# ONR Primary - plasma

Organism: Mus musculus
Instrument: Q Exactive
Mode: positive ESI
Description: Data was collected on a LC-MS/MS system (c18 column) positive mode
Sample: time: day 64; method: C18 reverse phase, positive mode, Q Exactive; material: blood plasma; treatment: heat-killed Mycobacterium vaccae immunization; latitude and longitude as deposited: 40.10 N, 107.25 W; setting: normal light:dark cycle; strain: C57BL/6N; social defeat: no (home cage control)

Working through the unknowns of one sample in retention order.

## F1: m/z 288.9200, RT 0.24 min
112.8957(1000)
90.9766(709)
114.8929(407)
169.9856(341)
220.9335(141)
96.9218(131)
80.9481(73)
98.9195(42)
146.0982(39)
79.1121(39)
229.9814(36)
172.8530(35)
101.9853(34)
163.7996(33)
Likely inorganic or metal-containing ion. Confidence 0.80.

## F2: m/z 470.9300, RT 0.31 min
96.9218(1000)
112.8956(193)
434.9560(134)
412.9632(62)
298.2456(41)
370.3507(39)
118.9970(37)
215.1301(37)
Likely inorganic or metal-containing ion. Confidence 0.80.

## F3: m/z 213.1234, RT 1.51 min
70.0654(1000) "C4H8N+ (loss of C6H9NO3)"
213.1230(260) "precursor"
116.0703(141) "C5H10NO2+ (loss of C5H7NO)"
88.0756(71) "C4H10NO+ (loss of C6H7NO2)"
Tentatively Pro-Pro, O=C(O)C1CCCN1C(=O)C1CCCN1 or a related isomer (C10H16N2O3, [M+H]+). Likely class: Carboxylic acids and derivatives. Confidence 0.61.
Chance of each structure for C10H16N2O3 [M+H]+: Pro-Pro, O=C(O)C1CCCN1C(=O)C1CCCN1 61%; none of these 39%

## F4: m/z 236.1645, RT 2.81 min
236.1645(1000) "precursor"
218.1541(189) "C14H20NO+ (loss of H2O)"
63.0366(28)
76.8928(26)
C14H22NO2+; most likely C14H21NO2 as [M+H]+. No structure assigned. Confidence 0.75.

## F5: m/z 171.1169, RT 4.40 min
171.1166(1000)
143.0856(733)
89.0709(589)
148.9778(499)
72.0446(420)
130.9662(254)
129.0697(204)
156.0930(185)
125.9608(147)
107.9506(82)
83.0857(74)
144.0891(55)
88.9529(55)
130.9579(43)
Best ion formula, uncertain: C13H15+. This spectrum alone may not be enough to confirm it.

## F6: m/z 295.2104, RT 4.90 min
295.2101(1000) "precursor"
235.1780(207) "C12H24N2NaO+ (loss of CH4N2O)"
83.0217(141)
260.3225(34)
93.0303(27) "C4H6NaO+"
Best ion formula, uncertain: C13H28N4NaO2+. Confidence 0.55.
Chance of each structure for C13H28N4O2 [M+Na]+: Exametazime, CC(=NO)C(C)NCC(C)(C)CNC(C)C(C)=NO 26%; none of these 74%

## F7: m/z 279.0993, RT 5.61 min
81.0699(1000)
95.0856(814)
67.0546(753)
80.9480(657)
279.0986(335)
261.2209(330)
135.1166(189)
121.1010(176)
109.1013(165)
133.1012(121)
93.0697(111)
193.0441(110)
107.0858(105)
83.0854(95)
Candidate ion formulas, none certain: C11H20O6P+ (66% of fragment height); C16H16NaO3+ (66% of fragment height). The first would be C11H19O6P as [M+H]+. If C11H20O6P+: main product ions: 135.1166 C10H15+, 133.1012 C10H13+, 121.1010 C9H13+, 109.1013 C8H13+, 107.0858 C8H11+, 95.0856 C7H11+, 93.0697 C7H9+, 83.0854 C6H11+, 81.0699 C6H9+, 67.0546 C5H7+.

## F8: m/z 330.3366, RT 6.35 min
330.3364(1000) "precursor"
88.0759(140) "C4H10NO+"
106.0866(48) "C4H12NO2+"
202.1217(36)
60.9215(31)
Ion formula C20H44NO2+; adduct and structure open. Confidence 1.00.
Chance of each structure for C20H40O2 [M+NH4]+: eicosanoate, CCCCCCCCCCCCCCCCCCCC(=O)O 30%; Methyl nonadecanoate, CCCCCCCCCCCCCCCCCCC(=O)OC 7%; none of these 63%

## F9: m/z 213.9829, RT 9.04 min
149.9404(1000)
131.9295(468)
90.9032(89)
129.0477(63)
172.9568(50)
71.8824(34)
Likely inorganic or metal-containing ion. Confidence 0.80.

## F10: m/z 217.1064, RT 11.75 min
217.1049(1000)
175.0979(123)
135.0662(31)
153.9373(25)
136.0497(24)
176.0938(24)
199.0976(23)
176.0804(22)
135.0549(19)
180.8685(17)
Candidate ion formulas, none certain: C9H14N4NaO+ (42% of fragment height).
